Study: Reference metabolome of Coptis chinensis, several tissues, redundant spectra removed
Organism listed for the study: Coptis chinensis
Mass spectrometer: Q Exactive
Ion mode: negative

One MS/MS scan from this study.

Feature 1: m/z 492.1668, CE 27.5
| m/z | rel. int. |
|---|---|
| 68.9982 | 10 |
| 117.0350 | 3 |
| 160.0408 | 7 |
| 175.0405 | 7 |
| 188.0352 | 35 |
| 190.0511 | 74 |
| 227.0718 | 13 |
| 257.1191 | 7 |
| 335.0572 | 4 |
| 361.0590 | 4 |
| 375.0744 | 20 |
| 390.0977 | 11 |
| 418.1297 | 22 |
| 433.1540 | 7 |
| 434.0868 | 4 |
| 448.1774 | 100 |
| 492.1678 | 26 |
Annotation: Best ion formula, uncertain: C27H26NO8-.
Fragment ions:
  68.9982 = C3HO2-
  160.0408 = C9H6NO2-
  175.0405 = C10H7O3-
  188.0352 = C10H6NO3-
  190.0511 = C10H8NO3-
  227.0718 = C14H11O3-
  257.1191 = C16H17O3-
  375.0744 = C21H13NO6-•
  390.0977 = C22H16NO6-
  418.1297 = C24H20NO6- loss of C3H6O2
  448.1774 = C26H26NO6- loss of CO2
  492.1678 = precursor
